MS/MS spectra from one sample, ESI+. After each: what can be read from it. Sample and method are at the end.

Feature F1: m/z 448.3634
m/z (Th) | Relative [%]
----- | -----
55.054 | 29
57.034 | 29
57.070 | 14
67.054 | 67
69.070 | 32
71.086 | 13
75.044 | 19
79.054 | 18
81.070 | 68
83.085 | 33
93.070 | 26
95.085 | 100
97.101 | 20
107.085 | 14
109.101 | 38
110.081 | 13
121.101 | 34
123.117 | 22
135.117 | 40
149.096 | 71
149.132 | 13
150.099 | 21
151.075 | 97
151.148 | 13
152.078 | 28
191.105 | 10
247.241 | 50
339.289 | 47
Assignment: Tentatively Diglyceryl monooleate, CCCCCCCCC=CCCCCCCCC(=O)OCC(O)COCC(O)CO or a related isomer (C24H46O6, [M+NH4]+). Estimated probability 0.52. tR 7.9 min.
Possible structures for C24H46O6 [M+NH4]+ (probability): Diglyceryl monooleate, CCCCCCCCC=CCCCCCCCC(=O)OCC(O)COCC(O)CO, p=0.28; [2-(2,3-dihydroxypropoxy)-3-hydroxypropyl] octadec-9-enoate, CCCCCCCCC=CCCCCCCCC(=O)OCC(CO)OCC(O)CO, p=0.09; CCCCCCCCC=CCCCCCCCC(=O)OC(CO)COCC(O)CO, p=0.06; something else, p=0.57
Annotated peaks: 55.054: C4H7+; 57.034: C3H5O+; 57.070: C4H9+; 67.054: C5H7+; 69.070: C5H9+; 71.086: C5H11+; 75.044: C3H7O2+; 79.054: C6H7+; 81.070: C6H9+; 83.085: C6H11+; 93.070: C7H9+; 95.085: C7H11+; 97.101: C7H13+; 107.085: C8H11+; 109.101: C8H13+; 121.101: C9H13+; 123.117: C9H15+; 135.117: C10H15+; 149.096: C10H13O+; 149.132: C11H17+; 151.075: C9H11O2+; 151.148: C11H19+; 339.289: C21H39O3+ (loss of C3H11NO3)

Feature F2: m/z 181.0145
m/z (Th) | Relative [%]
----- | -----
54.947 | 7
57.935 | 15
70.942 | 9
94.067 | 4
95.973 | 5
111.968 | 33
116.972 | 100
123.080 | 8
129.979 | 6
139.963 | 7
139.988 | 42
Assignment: Reads as inorganic or metal-containing ion. Estimated probability 0.80. tR 7.9 min.

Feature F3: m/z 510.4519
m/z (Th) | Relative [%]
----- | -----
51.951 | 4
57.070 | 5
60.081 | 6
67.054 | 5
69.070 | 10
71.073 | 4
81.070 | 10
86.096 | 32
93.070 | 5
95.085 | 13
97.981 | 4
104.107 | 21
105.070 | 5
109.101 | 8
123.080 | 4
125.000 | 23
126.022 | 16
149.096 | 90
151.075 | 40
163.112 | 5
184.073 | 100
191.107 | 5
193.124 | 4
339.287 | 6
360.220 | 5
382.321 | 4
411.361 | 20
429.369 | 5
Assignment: Low-mass fragments fit 104.107 C5H14NO+, 86.096 C5H12N+, 69.070 C5H9+, 60.081 C3H10N+. tR 7.9 min.

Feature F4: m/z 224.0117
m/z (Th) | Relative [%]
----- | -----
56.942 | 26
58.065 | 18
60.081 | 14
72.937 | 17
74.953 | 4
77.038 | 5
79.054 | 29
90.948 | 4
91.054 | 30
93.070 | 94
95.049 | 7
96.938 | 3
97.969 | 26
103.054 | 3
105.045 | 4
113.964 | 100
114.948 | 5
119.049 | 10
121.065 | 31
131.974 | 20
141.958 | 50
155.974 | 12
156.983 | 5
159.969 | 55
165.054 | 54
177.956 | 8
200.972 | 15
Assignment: Reads as inorganic or metal-containing ion. Estimated probability 0.80. tR 7.9 min.

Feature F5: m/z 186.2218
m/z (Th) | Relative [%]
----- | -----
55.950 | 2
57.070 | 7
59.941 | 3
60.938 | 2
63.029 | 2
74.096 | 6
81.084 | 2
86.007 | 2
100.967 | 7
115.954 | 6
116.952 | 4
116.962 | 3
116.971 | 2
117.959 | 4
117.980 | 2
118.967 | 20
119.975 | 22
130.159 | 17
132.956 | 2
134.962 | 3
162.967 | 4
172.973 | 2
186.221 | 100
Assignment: Ion formula C12H28N+; adduct and structure open. tR 7.9 min.

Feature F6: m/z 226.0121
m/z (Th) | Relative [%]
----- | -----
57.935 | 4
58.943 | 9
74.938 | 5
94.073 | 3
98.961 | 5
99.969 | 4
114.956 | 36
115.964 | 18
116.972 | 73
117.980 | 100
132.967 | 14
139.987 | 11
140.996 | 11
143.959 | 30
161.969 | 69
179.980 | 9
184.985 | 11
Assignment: Reads as inorganic or metal-containing ion. Estimated probability 0.80. tR 7.9 min.

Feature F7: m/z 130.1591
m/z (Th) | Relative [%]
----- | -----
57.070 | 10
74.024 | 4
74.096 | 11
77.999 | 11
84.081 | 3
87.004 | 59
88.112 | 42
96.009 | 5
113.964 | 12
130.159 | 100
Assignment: Ion formula C8H20N+; adduct and structure open. Possibly formed in the source. tR 7.9 min.

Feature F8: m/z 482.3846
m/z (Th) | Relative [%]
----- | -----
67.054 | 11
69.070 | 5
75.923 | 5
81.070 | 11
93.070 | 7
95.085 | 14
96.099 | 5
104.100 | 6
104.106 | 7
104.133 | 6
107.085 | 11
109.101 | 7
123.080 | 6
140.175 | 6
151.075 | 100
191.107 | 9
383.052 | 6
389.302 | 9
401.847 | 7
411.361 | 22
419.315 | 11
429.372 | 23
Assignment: C28H52NO5+; most likely C28H48O5 as [M+NH4]+. No structure assigned. Estimated probability 0.82. tR 8.0 min.
Annotated peaks: 67.054: C5H7+; 69.070: C5H9+; 81.070: C6H9+; 93.070: C7H9+; 95.085: C7H11+; 107.085: C8H11+; 109.101: C8H13+; 123.080: C8H11O+; 151.075: C9H11O2+; 191.107: C12H15O2+; 419.315: C26H43O4+ (loss of C2H9NO)

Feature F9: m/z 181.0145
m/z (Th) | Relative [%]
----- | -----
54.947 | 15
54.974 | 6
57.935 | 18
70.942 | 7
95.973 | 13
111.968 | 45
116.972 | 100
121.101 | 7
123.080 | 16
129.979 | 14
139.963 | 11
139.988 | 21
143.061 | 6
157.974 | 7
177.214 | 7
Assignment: Reads as inorganic or metal-containing ion. Estimated probability 0.80. tR 8.0 min.

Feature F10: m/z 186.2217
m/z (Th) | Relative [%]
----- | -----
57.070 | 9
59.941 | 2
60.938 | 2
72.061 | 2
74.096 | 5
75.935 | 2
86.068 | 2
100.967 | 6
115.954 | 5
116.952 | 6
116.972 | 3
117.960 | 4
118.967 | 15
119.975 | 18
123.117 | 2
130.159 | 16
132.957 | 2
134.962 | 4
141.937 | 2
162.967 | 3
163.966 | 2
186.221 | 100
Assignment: Ion formula C12H28N+; adduct and structure open. tR 8.0 min.

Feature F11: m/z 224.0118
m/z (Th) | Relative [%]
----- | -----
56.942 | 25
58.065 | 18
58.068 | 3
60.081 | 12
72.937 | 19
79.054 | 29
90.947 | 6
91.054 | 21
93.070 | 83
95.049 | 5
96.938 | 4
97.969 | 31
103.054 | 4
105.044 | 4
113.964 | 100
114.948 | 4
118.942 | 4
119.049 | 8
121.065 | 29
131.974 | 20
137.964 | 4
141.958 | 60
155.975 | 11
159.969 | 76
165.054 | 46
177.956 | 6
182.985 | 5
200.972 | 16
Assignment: Reads as inorganic or metal-containing ion. Estimated probability 0.80. tR 8.0 min.

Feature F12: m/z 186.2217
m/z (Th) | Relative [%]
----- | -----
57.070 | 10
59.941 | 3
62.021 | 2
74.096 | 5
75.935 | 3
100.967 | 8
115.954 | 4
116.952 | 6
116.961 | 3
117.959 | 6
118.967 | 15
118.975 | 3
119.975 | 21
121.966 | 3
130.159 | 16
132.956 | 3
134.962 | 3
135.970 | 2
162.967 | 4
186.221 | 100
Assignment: Ion formula C12H28N+; adduct and structure open. tR 8.0 min.

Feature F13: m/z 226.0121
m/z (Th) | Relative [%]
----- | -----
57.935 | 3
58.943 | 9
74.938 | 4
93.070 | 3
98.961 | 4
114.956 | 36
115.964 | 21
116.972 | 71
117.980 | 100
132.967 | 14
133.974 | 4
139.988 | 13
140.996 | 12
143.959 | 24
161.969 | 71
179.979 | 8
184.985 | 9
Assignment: Reads as inorganic or metal-containing ion. Estimated probability 0.80. tR 8.0 min.

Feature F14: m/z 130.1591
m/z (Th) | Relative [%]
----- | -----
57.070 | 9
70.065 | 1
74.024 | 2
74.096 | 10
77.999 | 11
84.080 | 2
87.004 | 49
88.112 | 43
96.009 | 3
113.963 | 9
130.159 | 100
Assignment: Ion formula C8H20N+; adduct and structure open. Possibly formed in the source. tR 8.1 min.

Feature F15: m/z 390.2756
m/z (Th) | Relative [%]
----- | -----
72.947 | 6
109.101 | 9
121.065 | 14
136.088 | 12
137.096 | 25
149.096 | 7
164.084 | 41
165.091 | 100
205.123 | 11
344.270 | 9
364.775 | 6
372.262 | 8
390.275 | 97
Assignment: Ion formula probably C24H37O4+. What was isolated is the M+1 isotope of that ion. Estimated probability 0.79. tR 8.1 min.

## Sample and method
Source: Mus musculus
Mass spectrometer: Q Exactive
Project: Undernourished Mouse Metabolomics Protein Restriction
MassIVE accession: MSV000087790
